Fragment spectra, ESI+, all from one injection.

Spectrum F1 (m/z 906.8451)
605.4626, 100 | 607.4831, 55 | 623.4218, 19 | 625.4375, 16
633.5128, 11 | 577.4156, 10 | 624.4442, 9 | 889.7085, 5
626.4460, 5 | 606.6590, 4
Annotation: Ion formula probably C57H112NO6+. Some main peaks are unassigned, so the spectrum may be mixed. Retention 1760 s.

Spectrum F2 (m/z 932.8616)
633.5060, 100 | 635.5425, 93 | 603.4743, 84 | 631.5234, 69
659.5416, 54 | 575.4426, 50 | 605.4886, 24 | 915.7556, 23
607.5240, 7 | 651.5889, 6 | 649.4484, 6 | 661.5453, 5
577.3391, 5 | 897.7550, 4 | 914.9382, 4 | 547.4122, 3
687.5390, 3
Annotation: Ion formula probably C59H114NO6+. Some main peaks are unassigned, so the spectrum may be mixed. Retention 1761 s.

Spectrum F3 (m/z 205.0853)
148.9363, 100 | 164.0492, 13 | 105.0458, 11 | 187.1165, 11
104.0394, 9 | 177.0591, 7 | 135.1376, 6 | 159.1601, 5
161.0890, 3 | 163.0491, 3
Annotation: Ion formula probably C12H13O3+. This scan alone may not settle the call. Some main peaks are unassigned, so the spectrum may be mixed. Retention 1770 s.

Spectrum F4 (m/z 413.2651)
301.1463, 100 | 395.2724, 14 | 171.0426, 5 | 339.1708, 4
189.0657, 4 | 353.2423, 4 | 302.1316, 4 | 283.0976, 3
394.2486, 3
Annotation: Ion formula probably C24H38NaO4+. Some main peaks are unassigned, so the spectrum may be mixed. Retention 1776 s.

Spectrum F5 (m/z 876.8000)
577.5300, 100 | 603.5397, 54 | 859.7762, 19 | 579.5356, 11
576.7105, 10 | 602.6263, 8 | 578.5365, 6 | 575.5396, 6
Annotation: Composition C55H106NO6+; not identified further. Retention 1778 s.

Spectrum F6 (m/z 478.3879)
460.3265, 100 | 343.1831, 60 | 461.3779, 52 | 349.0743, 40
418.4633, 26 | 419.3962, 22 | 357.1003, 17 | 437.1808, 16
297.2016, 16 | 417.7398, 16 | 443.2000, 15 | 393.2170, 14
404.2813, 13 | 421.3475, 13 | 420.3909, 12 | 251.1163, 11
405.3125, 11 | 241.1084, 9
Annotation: Ion formula probably C29H52NO4+. Some main peaks are unassigned, so the spectrum may be mixed. Retention 1782 s.

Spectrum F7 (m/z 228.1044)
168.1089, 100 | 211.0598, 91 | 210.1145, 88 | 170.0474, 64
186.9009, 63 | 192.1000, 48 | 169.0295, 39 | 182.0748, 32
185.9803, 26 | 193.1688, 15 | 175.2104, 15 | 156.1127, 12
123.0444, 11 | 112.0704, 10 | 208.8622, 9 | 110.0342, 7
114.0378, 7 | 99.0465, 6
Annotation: Low-mass fragments fit 156.1127 C7H14N3O+, 123.0444 C7H7O2+. Retention 1784 s.

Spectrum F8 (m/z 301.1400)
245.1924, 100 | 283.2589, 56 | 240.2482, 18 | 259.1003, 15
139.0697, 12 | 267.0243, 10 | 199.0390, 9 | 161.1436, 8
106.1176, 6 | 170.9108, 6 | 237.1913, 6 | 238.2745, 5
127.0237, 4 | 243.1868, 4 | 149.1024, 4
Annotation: Ion formula probably C16H22NaO4+. This scan alone may not settle the call. Retention 1791 s.

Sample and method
Organism: Homo sapiens
Acquired on: LTQ Velos ETD
Study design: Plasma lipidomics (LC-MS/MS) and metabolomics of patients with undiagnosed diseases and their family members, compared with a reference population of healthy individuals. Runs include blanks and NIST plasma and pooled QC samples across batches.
Material: blood plasma
Clinical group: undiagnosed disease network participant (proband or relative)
Method: LC-MS/MS lipidomics, positive mode
Project: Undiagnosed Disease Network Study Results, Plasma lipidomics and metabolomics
